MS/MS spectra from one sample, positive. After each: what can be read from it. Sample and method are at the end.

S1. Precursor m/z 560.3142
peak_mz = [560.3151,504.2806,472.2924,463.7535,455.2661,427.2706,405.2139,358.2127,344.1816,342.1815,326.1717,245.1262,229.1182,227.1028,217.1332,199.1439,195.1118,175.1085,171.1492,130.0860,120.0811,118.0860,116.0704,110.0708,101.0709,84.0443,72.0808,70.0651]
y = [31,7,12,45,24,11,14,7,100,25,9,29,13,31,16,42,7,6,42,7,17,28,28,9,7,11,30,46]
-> By mass alone: 120.0811 C8H10N+, 118.0860 C5H12NO2+, 116.0704 C5H10NO2+, 101.0709 C4H9N2O+, 72.0808 C4H10N+, 70.0651 C4H8N+. Often a marker: 120.0811 (phenylalanine immonium), 70.0651 (proline immonium); isomers are possible. Eluted at 6.4 min.

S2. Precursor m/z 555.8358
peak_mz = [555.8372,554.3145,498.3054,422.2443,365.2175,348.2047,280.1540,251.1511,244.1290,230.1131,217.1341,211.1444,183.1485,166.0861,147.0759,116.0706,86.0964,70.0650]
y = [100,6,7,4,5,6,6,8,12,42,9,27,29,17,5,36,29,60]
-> By mass alone: 116.0706 C5H10NO2+, 86.0964 C5H12N+, 70.0650 C4H8N+. Often a marker: 86.0964 (leucine or isoleucine immonium), 70.0650 (proline immonium); isomers are possible. Eluted at 6.5 min.

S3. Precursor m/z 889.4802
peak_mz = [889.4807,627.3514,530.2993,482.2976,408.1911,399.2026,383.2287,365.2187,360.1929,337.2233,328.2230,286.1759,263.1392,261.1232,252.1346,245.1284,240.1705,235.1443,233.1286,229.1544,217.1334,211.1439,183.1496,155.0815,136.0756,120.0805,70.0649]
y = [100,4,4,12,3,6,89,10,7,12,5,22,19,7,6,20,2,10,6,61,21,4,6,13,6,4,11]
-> [M+H]+ of C46H64N8O10; a weak lead is CCC(C)C(NC(=O)C1CCCN1C(=O)CNC(=O)C1CCCN1C(=O)C(Cc1ccccc1)NC(=O)C1CCCN1C(=O)C(Cc1ccc(O)cc1)NC(=O)C(N)C(C)C)C(=O)O or something close to it. Likely class: Carboxylic acids and derivatives. Confidence 0.51. Eluted at 6.5 min.
Peak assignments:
- m/z 70.0649 C4H8N+
- m/z 120.0805 C8H10N+
- m/z 136.0756 C8H10NO+
- m/z 155.0815 C7H11N2O2+
- m/z 211.1439 C11H19N2O2+
- m/z 217.1334 C13H17N2O+
- m/z 229.1544 C11H21N2O3+
- m/z 233.1286 C13H17N2O2+
- m/z 235.1443 C13H19N2O2+
- m/z 252.1346 C12H18N3O3+
- m/z 263.1392 C14H19N2O3+
- m/z 889.4807 C46H65N8O10+ (precursor)
Structure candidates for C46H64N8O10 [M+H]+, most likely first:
- CCC(C)C(NC(=O)C1CCCN1C(=O)CNC(=O)C1CCCN1C(=O)C(Cc1ccccc1)NC(=O)C1CCCN1C(=O)C(Cc1ccc(O)cc1)NC(=O)C(N)C(C)C)C(=O)O: 0.37
- CCC(C)C(NC(=O)C1CCCN1C(=O)CNC(=O)C1CCCN1C(=O)C(Cc1ccccc1)NC(=O)C1CCCN1C(=O)C(NC(=O)C(N)Cc1ccc(O)cc1)C(C)C)C(=O)O (in silico): 0.03
- not listed: 0.60

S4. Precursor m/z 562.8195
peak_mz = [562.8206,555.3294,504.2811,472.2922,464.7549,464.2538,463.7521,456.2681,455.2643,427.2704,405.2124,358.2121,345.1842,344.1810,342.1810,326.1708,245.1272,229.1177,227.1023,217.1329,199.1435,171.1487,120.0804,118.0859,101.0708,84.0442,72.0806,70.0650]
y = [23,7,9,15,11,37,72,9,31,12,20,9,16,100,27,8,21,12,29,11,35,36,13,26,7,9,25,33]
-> By mass alone: 118.0859 C5H12NO2+, 101.0708 C4H9N2O+, 72.0806 C4H10N+, 70.0650 C4H8N+. Often a marker: 70.0650 (proline immonium); isomers are possible. Eluted at 6.5 min.

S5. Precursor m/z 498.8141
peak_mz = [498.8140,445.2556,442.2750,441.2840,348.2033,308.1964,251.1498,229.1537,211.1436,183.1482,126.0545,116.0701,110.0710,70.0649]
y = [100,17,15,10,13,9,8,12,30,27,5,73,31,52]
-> By mass alone: 116.0701 C5H10NO2+, 70.0649 C4H8N+. Often a marker: 70.0649 (proline immonium); isomers are possible. Eluted at 6.5 min.

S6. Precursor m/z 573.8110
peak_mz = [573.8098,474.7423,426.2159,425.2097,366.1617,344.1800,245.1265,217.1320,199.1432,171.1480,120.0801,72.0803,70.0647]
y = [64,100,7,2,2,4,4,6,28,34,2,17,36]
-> By mass alone: 72.0803 C4H10N+, 70.0647 C4H8N+. Often a marker: 70.0647 (proline immonium); isomers are possible. Eluted at 6.6 min.

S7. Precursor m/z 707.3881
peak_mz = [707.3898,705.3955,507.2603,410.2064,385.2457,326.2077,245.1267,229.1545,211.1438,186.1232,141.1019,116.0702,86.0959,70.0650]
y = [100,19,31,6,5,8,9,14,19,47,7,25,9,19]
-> By mass alone: 116.0702 C5H10NO2+, 86.0959 C5H12N+, 70.0650 C4H8N+. Often a marker: 86.0959 (leucine or isoleucine immonium), 70.0650 (proline immonium); isomers are possible. Eluted at 6.6 min.

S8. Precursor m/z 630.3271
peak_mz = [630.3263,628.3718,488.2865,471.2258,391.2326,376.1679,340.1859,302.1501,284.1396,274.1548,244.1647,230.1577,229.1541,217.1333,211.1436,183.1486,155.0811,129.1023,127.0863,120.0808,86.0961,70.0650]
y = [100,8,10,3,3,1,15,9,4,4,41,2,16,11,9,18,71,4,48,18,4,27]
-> By mass alone: 120.0808 C8H10N+, 86.0961 C5H12N+, 70.0650 C4H8N+. Often a marker: 120.0808 (phenylalanine immonium), 70.0650 (proline immonium); isomers are possible. Eluted at 6.7 min.

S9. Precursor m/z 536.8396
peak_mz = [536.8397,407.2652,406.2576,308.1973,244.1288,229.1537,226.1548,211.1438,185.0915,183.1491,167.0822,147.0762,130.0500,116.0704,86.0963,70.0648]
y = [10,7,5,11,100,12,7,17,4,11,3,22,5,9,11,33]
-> By mass alone: 116.0704 C5H10NO2+, 86.0963 C5H12N+, 70.0648 C4H8N+. Often a marker: 70.0648 (proline immonium); isomers are possible. Eluted at 6.7 min.

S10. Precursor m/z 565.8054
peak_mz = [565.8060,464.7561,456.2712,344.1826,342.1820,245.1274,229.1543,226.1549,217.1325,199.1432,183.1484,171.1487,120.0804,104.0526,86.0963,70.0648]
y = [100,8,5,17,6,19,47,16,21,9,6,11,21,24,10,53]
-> By mass alone: 86.0963 C5H12N+, 70.0648 C4H8N+. Often a marker: 86.0963 (leucine or isoleucine immonium), 70.0648 (proline immonium); isomers are possible. Eluted at 6.7 min.

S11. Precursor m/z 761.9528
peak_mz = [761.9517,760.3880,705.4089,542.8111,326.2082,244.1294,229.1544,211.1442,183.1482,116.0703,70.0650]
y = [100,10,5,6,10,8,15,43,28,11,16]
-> By mass alone: 116.0703 C5H10NO2+, 70.0650 C4H8N+. Often a marker: 70.0650 (proline immonium); isomers are possible. Eluted at 6.7 min.

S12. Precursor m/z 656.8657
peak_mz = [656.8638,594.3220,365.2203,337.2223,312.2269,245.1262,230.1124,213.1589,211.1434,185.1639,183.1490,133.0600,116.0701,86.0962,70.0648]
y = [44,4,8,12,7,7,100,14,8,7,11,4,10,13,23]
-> By mass alone: 116.0701 C5H10NO2+, 86.0962 C5H12N+, 70.0648 C4H8N+. Often a marker: 70.0648 (proline immonium); isomers are possible. Eluted at 6.8 min.

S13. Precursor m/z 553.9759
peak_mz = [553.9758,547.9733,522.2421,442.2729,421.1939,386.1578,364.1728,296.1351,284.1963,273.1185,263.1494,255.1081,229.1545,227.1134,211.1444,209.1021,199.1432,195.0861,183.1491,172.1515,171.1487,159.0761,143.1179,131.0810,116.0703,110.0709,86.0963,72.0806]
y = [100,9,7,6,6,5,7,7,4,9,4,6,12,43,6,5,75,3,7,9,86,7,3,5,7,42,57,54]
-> By mass alone: 116.0703 C5H10NO2+, 86.0963 C5H12N+, 72.0806 C4H10N+. Often a marker: 86.0963 (leucine or isoleucine immonium); isomers are possible. Eluted at 6.8 min.

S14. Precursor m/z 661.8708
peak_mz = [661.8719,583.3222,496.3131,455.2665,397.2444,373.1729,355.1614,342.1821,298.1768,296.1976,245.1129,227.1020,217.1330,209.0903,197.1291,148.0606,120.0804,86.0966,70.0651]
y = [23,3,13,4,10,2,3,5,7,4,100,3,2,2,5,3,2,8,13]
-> By mass alone: 86.0966 C5H12N+, 70.0651 C4H8N+. Eluted at 6.8 min.

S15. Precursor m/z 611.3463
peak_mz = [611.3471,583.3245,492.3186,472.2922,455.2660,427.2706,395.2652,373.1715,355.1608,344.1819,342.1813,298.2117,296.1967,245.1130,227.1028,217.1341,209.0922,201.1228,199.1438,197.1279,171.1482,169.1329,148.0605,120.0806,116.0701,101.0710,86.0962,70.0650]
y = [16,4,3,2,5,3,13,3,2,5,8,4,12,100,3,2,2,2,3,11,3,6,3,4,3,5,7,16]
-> By mass alone: 101.0710 C4H9N2O+, 86.0962 C5H12N+, 70.0650 C4H8N+. Often a marker: 70.0650 (proline immonium); isomers are possible. Eluted at 6.8 min.

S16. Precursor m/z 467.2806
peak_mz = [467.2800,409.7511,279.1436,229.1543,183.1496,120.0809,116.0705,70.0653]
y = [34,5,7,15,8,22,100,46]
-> By mass alone: 120.0809 C8H10N+, 116.0705 C5H10NO2+, 70.0653 C4H8N+. Often a marker: 120.0809 (phenylalanine immonium), 70.0653 (proline immonium); isomers are possible. Eluted at 6.8 min.

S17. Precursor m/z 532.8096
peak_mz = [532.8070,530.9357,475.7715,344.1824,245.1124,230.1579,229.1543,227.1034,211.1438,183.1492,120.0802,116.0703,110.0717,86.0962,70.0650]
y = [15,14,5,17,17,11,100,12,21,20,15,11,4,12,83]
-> By mass alone: 116.0703 C5H10NO2+, 86.0962 C5H12N+, 70.0650 C4H8N+. Often a marker: 70.0650 (proline immonium); isomers are possible. Eluted at 6.8 min.

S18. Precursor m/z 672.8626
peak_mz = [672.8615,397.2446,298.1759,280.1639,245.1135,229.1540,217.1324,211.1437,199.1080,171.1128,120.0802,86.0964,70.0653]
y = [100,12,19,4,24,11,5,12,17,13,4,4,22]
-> By mass alone: 86.0964 C5H12N+, 70.0653 C4H8N+. Often a marker: 86.0964 (leucine or isoleucine immonium), 70.0653 (proline immonium); isomers are possible. Eluted at 6.8 min.

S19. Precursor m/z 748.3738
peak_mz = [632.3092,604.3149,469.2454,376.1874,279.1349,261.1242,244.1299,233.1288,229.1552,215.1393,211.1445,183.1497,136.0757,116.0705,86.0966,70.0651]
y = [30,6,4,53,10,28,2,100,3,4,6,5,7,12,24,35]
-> Ion C39H51N6O9+, likely [M+H]+ of C39H50N6O9; structure open. What was isolated is the M+1 isotope of that ion. Confidence 0.83. Eluted at 6.9 min.

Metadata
Organism or sample type: Burkholderia multivorans
MS platform: impact II
Extract: solid-phase extraction
Time: 48 h
Strain: CF2
Medium: LB
Data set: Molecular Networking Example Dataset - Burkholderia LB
